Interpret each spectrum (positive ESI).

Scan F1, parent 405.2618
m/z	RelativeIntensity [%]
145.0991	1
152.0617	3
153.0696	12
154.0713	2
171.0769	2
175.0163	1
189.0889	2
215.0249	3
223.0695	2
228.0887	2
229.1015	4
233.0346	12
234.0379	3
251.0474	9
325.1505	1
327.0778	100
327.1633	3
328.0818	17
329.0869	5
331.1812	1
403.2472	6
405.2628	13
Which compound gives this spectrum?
Tentative composition C24H37O5+. This scan alone may not settle the call. Some main peaks are unassigned, so the spectrum may be mixed. Eluted at 131 s.

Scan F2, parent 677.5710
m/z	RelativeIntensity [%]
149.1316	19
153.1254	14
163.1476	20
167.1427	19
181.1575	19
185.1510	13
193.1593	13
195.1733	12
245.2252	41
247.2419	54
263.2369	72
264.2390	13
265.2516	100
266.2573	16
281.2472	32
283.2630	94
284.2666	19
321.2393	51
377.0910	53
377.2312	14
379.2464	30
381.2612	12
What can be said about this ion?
Low-mass fragments fit 167.1427 C11H19O+. Eluted at 163 s.

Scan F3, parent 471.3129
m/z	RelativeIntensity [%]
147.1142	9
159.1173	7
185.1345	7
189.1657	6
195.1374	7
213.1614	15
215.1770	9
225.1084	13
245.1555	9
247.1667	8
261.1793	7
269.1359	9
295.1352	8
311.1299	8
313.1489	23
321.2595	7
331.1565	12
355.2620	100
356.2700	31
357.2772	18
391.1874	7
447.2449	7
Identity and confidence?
Low-mass fragments fit 159.1173 C12H15+. Eluted at 32 s.

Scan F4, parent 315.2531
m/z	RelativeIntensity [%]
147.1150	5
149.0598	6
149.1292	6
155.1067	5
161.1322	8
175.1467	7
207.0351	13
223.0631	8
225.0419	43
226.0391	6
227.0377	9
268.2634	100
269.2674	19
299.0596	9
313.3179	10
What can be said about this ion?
Tentative composition C18H35O4+. The call may need more than this one scan. Some main peaks are unassigned, so the spectrum may be mixed. Eluted at 122 s.

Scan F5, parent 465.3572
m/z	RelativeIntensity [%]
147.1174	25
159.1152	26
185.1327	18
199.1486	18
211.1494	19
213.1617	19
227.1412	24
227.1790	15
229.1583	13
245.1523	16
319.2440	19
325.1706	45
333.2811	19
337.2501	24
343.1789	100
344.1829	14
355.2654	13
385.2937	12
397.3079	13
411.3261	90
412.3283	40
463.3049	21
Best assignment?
Mass differences fit 3 H2O to 411.3261. Eluted at 149 s.

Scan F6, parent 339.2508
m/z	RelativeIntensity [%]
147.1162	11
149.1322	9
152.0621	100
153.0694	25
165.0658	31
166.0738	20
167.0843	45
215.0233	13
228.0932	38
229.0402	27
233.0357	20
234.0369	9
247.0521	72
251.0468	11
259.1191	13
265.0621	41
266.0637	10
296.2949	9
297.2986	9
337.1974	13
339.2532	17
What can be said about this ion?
Unknown. Eluted at 122 s.

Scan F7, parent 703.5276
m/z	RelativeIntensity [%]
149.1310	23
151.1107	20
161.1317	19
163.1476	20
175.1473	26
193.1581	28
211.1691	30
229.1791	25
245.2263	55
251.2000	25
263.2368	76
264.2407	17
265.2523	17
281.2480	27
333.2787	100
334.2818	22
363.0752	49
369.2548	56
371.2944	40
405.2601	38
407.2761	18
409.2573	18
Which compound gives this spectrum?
Unknown. Eluted at 169 s.

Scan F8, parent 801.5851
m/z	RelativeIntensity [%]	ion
149.1296	6
333.2806	11
343.1833	9
355.2638	88	C24H35O2+
356.2621	22
357.2794	100	C24H37O2+
358.2796	32
371.2527	12
373.2751	42
374.2726	10
375.2845	10
383.2007	28	C27H27O2+
384.2079	10
391.2823	14	C24H39O4+
405.2659	7
407.2740	25	C31H35+
409.2937	21	C24H41O5+
410.2872	6
411.2508	7	C26H35O4+
413.2671	7	C26H37O4+
425.2651	7
437.1962	10	C26H29O6+
What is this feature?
Tentative composition C48H81O9+. Eluted at 76 s.

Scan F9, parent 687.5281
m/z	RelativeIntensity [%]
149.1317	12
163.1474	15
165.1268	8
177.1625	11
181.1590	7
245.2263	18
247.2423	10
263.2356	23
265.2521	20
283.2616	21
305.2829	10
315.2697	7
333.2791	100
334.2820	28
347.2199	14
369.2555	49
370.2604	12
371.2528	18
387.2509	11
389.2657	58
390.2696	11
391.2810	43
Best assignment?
Not annotated. Eluted at 163 s.

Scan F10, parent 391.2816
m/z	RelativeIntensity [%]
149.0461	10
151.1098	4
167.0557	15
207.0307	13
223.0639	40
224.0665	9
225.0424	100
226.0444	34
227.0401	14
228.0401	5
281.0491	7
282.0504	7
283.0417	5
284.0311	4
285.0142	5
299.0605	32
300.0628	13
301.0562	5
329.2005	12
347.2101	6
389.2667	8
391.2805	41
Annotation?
Likely siloxane background ion. Eluted at 145 s.

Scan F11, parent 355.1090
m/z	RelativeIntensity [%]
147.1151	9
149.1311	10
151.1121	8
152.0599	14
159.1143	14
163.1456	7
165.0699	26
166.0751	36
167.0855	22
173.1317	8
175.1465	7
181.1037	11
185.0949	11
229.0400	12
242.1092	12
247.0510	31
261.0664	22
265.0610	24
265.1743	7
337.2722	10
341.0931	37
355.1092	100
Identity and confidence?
Tentative composition C20H20O4P+. Eluted at 163 s.

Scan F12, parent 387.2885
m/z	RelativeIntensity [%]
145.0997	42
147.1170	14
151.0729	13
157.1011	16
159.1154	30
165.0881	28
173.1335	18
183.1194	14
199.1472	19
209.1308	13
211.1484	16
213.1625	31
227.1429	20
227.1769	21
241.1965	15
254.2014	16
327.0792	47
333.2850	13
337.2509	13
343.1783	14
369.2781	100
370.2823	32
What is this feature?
Ion formula C25H39O3+; adduct and structure open. Eluted at 112 s.

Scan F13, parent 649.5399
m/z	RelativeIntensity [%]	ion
149.1320	20
153.1263	16
167.1426	19	C11H19O+
181.1586	16	C12H21O+
219.2108	80	C16H27+
237.2213	100	C16H29O+
238.2232	17
255.2311	81	C16H31O2+
256.2350	12
315.2672	12	C22H35O+
321.2415	69	C20H33O3+
322.2430	18
324.2498	33
325.1980	20
333.2778	57
334.2805	18
349.0602	17
351.2897	12	C22H39O3+
353.1779	16
353.2286	32
355.2662	22
379.2473	15	C22H35O5+
Which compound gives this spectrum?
Tentative composition C40H73O6+. Eluted at 145 s.

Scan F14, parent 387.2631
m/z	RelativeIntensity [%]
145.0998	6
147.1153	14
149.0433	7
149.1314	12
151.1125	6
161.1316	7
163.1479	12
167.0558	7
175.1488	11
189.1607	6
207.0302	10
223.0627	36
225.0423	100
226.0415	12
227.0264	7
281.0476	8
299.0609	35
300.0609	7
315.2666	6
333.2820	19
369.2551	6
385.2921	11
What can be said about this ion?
Ion formula C23H35N2O3+; adduct and structure open. Some main peaks are unassigned, so the spectrum may be mixed. Eluted at 157 s.

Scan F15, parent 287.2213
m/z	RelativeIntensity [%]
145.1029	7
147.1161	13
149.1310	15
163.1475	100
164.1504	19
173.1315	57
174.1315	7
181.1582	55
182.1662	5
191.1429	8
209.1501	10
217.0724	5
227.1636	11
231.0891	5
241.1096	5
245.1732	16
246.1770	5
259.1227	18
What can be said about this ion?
C16H31O4+; most likely C16H30O4 as [M+H]+. No structure assigned. Eluted at 166 s.

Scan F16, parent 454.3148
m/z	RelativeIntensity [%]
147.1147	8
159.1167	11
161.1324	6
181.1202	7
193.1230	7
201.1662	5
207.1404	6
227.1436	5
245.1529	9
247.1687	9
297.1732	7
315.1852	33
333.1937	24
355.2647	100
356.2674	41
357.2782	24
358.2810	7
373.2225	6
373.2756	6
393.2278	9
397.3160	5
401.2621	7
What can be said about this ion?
Low-mass fragments fit 159.1167 C12H15+. Eluted at 98 s.

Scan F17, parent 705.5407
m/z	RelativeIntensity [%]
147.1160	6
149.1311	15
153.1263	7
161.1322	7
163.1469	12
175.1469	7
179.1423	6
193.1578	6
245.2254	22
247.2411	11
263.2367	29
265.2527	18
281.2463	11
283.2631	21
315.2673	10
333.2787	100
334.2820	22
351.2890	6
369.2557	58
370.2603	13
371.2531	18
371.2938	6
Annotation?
Not annotated. Eluted at 165 s.

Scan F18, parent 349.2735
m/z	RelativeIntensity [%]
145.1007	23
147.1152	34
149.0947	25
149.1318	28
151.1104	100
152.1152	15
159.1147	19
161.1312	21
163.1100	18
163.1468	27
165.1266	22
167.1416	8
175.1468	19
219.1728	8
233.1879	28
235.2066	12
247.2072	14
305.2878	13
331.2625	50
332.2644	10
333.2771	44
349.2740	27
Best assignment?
C22H37O3+; most likely C22H36O3 as [M+H]+. No structure assigned. Eluted at 164 s.

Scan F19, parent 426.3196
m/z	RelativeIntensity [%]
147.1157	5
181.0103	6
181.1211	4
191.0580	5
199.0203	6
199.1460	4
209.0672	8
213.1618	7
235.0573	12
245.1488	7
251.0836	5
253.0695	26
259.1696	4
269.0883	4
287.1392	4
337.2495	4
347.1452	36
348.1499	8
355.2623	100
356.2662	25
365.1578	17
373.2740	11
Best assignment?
[M+NH4]+ of C24H40O5: cholic acid, CC(CCC(=O)O)C1CCC2C3C(O)CC4CC(O)CCC4(C)C3CC(O)C12C, or an isomer much like it. Some main peaks are unassigned, so the spectrum may be mixed. Eluted at 28 s.

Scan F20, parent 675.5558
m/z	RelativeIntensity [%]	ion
147.1139	13
149.1329	15
151.1107	19
161.1315	22
165.1281	15
175.1469	13
179.1403	12
179.1804	14
193.1603	15
207.1746	12	C14H23O+
245.2255	56	C18H29+
246.2281	14
263.2359	100	C18H31O+
264.2402	33
281.2473	45	C18H33O2+
282.2509	12
321.2368	12
371.2943	12	C25H39O2+
377.2324	12	C22H33O5+
379.2441	32
405.2619	12	C24H37O5+
407.2637	12
Which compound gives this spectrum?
C42H75O6+; most likely C42H74O6 as [M+H]+. No structure assigned. Eluted at 136 s.

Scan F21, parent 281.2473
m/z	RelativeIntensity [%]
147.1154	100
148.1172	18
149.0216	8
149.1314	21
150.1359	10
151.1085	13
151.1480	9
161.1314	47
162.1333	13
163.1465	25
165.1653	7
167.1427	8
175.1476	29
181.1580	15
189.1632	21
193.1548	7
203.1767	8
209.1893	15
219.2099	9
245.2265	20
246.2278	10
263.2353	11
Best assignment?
Tentative composition C18H33O2+. This scan alone may not settle the call. Eluted at 126 s.

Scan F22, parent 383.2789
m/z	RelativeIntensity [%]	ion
145.0990	32
147.0798	17	C10H11O+
147.1154	38
149.0959	17	C10H13O+
149.1303	29
151.1113	94
153.1260	100
161.1316	21
163.1101	25
165.1248	18
173.1311	17
177.1304	16
191.1419	19	C13H19O+
233.1894	44	C16H25O+
235.2069	18
247.2059	50	C17H27O+
249.1837	77	C16H25O2+
263.2011	50	C17H27O2+
279.1958	26	C17H27O3+
331.2630	54
347.2556	17
349.2735	24
What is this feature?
Tentative composition C22H39O5+. Eluted at 174 s.

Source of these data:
MS platform: maXis
Material: synthetic acyl ester mixture with fatty acid C22:2
Run type: standard
Method: LC-MS/MS, maXis Q-ToF, positive mode
Project: Synthetic mixtures of acyl esters
MassIVE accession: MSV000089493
